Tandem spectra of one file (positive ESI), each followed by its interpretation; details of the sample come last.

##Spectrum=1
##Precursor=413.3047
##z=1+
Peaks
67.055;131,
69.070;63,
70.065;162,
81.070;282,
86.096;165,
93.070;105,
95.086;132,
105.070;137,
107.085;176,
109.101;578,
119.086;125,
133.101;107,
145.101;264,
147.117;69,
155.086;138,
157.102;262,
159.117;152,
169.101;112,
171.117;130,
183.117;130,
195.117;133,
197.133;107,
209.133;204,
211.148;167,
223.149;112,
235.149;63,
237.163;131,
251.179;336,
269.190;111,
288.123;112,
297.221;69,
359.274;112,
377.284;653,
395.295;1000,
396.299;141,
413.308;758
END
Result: Mass differences fit H2O to 395.295, 2 H2O to 377.284, 3 H2O to 359.274. Small ions: 171.117 C13H15+, 169.101 C13H13+, 159.117 C12H15+, 157.102 C12H13+, 155.086 C12H11+, 147.117 C11H15+, 145.101 C11H13+, 133.101 C10H13+, 119.086 C9H11+, 109.101 C8H13+, 107.085 C8H11+, 105.070 C8H9+, 95.086 C7H11+, 93.070 C7H9+, 86.096 C5H12N+, 81.070 C6H9+, 70.065 C4H8N+, 69.070 C5H9+, 67.055 C5H7+. Possible markers: 86.096 (leucine or isoleucine immonium), 70.065 (proline immonium). Observed at 204 s.

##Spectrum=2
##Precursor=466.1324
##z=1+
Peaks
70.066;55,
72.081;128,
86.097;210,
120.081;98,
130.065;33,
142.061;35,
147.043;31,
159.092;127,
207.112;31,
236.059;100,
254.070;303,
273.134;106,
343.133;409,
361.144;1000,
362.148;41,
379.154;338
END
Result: Small ions: 159.092 C10H11N2+, 120.081 C8H10N+, 86.097 C5H12N+, 72.081 C4H10N+, 70.066 C4H8N+. Possible markers: 86.097 (leucine or isoleucine immonium). Observed at 198 s.

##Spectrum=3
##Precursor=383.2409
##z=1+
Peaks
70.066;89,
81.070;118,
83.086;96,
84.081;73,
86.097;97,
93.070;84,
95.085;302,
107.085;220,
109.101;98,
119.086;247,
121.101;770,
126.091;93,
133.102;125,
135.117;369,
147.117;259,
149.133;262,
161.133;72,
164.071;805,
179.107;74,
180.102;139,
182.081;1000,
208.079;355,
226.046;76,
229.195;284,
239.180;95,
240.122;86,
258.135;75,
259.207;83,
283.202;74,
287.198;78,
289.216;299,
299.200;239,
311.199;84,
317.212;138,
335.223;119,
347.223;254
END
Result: Small ions: 161.133 C12H17+, 149.133 C11H17+, 147.117 C11H15+, 135.117 C10H15+, 133.102 C10H13+, 121.101 C9H13+, 119.086 C9H11+, 109.101 C8H13+, 107.085 C8H11+, 95.085 C7H11+, 93.070 C7H9+, 86.097 C5H12N+, 84.081 C5H10N+, 83.086 C6H11+, 81.070 C6H9+, 70.066 C4H8N+. Observed at 204 s.

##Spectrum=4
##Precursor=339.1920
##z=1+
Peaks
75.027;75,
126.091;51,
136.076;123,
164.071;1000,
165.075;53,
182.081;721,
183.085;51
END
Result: Tentative composition C20H28NaO3+. Another ion of the same compound would help confirm this. Some main peaks are unassigned, so the spectrum may be mixed. Observed at 199 s.

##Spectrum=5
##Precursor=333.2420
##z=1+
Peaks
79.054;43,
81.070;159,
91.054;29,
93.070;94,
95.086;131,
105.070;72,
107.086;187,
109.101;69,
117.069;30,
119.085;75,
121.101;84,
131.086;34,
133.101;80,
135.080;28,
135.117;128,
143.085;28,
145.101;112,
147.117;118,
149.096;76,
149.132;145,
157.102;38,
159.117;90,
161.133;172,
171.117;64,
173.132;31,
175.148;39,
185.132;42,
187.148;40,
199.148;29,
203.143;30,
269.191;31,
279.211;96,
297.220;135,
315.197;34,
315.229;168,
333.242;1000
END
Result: Mass differences fit 2 H2O to 297.220, 3 H2O to 279.211. Small ions: 173.132 C13H17+, 171.117 C13H15+, 161.133 C12H17+, 159.117 C12H15+, 149.132 C11H17+, 149.096 C10H13O+, 147.117 C11H15+, 145.101 C11H13+, 135.117 C10H15+, 135.080 C9H11O+, 133.101 C10H13+, 131.086 C10H11+, 121.101 C9H13+, 119.085 C9H11+, 117.069 C9H9+, 109.101 C8H13+, 107.086 C8H11+, 105.070 C8H9+, 95.086 C7H11+, 93.070 C7H9+, 91.054 C7H7+, 81.070 C6H9+, 79.054 C6H7+. Possible markers: 91.054 (benzyl or tropylium). Observed at 199 s.

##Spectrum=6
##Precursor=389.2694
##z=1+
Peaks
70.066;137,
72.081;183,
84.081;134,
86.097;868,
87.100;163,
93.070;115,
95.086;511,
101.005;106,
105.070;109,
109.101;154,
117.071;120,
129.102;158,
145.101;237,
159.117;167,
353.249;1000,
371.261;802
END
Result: Mass differences fit 2 H2O to 353.249. Small ions: 159.117 C12H15+, 145.101 C11H13+, 117.071 C9H9+, 109.101 C8H13+, 105.070 C8H9+, 95.086 C7H11+, 93.070 C7H9+, 86.097 C5H12N+, 84.081 C5H10N+, 72.081 C4H10N+, 70.066 C4H8N+. Possible markers: 86.097 (leucine or isoleucine immonium). Observed at 202 s.

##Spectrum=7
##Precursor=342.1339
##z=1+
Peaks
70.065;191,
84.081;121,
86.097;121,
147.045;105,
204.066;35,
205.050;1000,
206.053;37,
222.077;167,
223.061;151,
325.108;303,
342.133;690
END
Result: Likely O=C1CC(c2ccc(O)cc2)Oc2cc(O)c(C3CCCN3)c(O)c21 (C19H19NO5, [M+H]+). Likely class: Flavonoids. (p = 0.73). Observed at 202 s.
Peak assignments: 70.065 = C4H8N+ pyrrolinium (proline/pyrrolidine immonium) | 84.081 = C5H10N+ | 86.097 = C5H12N+ | 147.045 = C9H7O2+ | 205.050 = C11H9O4+ | 223.061 = C11H11O5+ | 325.108 = C19H17O5+ loss of NH3 | 342.133 = precursor
Candidates for C19H19NO5 [M+H]+, with the chance of each: O=C1CC(c2ccc(O)cc2)Oc2cc(O)c(C3CCCN3)c(O)c21 (0.73) | something else (0.27)

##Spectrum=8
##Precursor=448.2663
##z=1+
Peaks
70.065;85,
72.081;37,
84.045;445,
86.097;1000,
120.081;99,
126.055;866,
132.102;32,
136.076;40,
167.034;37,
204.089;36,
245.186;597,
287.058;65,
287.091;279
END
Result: Mass differences fit C8H13NO5 to 245.186. Small ions: 126.055 C6H8NO2+, 120.081 C8H10N+, 86.097 C5H12N+, 84.045 C4H6NO+, 70.065 C4H8N+. Possible markers: 86.097 (leucine or isoleucine immonium), 84.045 (glutamate or glutamine fragment). Observed at 200 s.

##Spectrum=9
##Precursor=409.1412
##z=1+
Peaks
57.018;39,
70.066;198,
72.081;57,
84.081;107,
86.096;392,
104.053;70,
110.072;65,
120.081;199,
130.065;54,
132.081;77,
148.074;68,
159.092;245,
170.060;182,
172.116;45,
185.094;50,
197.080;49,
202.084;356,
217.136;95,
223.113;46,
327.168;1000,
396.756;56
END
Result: Small ions: 159.092 C10H11N2+, 132.081 C9H10N+, 130.065 C9H8N+, 120.081 C8H10N+, 110.072 C5H8N3+, 86.096 C5H12N+, 84.081 C5H10N+, 72.081 C4H10N+, 70.066 C4H8N+. Possible markers: 159.092 (tryptophan immonium), 120.081 (phenylalanine immonium), 86.096 (leucine or isoleucine immonium). Observed at 199 s.

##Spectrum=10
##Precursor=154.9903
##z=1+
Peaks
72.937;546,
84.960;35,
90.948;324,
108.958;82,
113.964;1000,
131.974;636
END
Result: Likely inorganic or metal-containing ion. (p = 0.80). Observed at 201 s.

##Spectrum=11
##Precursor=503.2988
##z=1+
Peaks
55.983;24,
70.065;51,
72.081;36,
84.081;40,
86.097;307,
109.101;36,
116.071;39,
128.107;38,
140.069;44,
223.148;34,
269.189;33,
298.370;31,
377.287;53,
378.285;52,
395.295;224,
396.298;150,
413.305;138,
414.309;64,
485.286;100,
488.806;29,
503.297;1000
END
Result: Small ions: 116.071 C5H10NO2+, 109.101 C8H13+, 86.097 C5H12N+, 84.081 C5H10N+, 72.081 C4H10N+, 70.065 C4H8N+. Possible markers: 86.097 (leucine or isoleucine immonium), 70.065 (proline immonium). Observed at 203 s.

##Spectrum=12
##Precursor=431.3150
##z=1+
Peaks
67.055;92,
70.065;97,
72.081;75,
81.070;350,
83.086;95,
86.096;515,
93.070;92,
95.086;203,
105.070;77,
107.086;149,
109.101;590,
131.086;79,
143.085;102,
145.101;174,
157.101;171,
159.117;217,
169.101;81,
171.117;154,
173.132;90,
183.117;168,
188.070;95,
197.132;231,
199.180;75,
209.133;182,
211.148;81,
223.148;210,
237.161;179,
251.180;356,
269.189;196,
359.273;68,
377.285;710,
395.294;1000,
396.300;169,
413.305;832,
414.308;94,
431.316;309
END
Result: Mass differences fit H2O to 413.305, 2 H2O to 395.294. Small ions: 173.132 C13H17+, 171.117 C13H15+, 169.101 C13H13+, 159.117 C12H15+, 157.101 C12H13+, 145.101 C11H13+, 143.085 C11H11+, 131.086 C10H11+, 109.101 C8H13+, 107.086 C8H11+, 105.070 C8H9+, 95.086 C7H11+, 93.070 C7H9+, 86.096 C5H12N+, 83.086 C6H11+, 81.070 C6H9+, 72.081 C4H10N+, 70.065 C4H8N+, 67.055 C5H7+. Possible markers: 86.096 (leucine or isoleucine immonium). Observed at 204 s.

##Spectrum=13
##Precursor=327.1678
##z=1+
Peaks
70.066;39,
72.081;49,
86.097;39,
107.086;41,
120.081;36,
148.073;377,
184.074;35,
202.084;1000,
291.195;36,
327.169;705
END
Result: Tentative composition C17H24N2NaO3+. (p = 0.69). Observed at 198 s.
Peak assignments: 72.081 = C4H10N+ | 107.086 = C8H11+ | 148.073 = C7H11NNaO+ | 202.084 = C10H13NNaO2+ | 327.169 = precursor

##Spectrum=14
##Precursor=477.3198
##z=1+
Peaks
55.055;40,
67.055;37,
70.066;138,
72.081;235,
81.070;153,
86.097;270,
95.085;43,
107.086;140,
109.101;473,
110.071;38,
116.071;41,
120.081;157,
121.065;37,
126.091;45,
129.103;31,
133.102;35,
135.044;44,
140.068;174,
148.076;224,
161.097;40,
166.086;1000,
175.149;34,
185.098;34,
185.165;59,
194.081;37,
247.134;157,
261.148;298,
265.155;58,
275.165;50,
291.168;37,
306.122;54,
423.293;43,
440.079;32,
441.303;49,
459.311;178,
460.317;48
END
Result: Mass differences fit H2O to 459.311. Small ions: 120.081 C8H10N+, 109.101 C8H13+, 107.086 C8H11+, 86.097 C5H12N+, 81.070 C6H9+, 72.081 C4H10N+, 70.066 C4H8N+. Possible markers: 120.081 (phenylalanine immonium), 86.097 (leucine or isoleucine immonium). Observed at 204 s.

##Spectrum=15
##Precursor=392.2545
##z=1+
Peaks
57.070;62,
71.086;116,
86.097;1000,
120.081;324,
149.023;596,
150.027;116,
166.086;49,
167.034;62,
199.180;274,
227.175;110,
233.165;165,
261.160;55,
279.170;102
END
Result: Tentatively Leu-Leu-Phe, CC(C)CC(N)C(=O)NC(CC(C)C)C(=O)NC(Cc1ccccc1)C(=O)O or a related isomer (C21H33N3O4, [M+H]+). Likely class: Polypeptides. (p = 0.52). Observed at 200 s.
Peak assignments: 57.070 = C4H9+ | 71.086 = C5H11+ | 86.097 = C5H12N+ | 120.081 = C8H10N+ | 149.023 = C8H5O3+ | 166.086 = C9H12NO2+ | 167.034 = C8H7O4+ | 199.180 = C11H23N2O+ | 227.175 = C12H23N2O2+ | 233.165 = C14H21N2O+ | 261.160 = C15H21N2O2+ | 279.170 = C15H23N2O3+
Candidates for C21H33N3O4 [M+H]+, with the chance of each: Leu-Leu-Phe, CC(C)CC(N)C(=O)NC(CC(C)C)C(=O)NC(Cc1ccccc1)C(=O)O (0.23) | Leu-Ile-Phe, CCC(C)C(NC(=O)C(N)CC(C)C)C(=O)NC(Cc1ccccc1)C(=O)O (0.10) | Ile-Leu-Phe, CCC(C)C(N)C(=O)NC(CC(C)C)C(=O)NC(Cc1ccccc1)C(=O)O (0.06) | Ile-Ile-Phe, CCC(C)C(N)C(=O)NC(C(=O)NC(Cc1ccccc1)C(=O)O)C(C)CC (0.06) | something else (0.55)

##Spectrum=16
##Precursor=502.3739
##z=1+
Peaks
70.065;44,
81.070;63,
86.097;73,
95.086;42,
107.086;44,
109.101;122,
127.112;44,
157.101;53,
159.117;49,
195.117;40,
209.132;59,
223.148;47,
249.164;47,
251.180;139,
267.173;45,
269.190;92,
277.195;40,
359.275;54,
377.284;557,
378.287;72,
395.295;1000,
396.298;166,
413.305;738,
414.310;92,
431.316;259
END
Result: Ion C27H52NO7+, likely [M+NH4]+ of C27H48O7; structure open. Some main peaks are unassigned, so the spectrum may be mixed. Observed at 205 s.

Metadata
Source: Rattus norvegicus
Mass spectrometer: maXis
Preparation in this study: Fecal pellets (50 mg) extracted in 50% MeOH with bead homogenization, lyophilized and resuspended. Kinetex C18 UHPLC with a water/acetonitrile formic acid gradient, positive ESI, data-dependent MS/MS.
Material: feces
Method: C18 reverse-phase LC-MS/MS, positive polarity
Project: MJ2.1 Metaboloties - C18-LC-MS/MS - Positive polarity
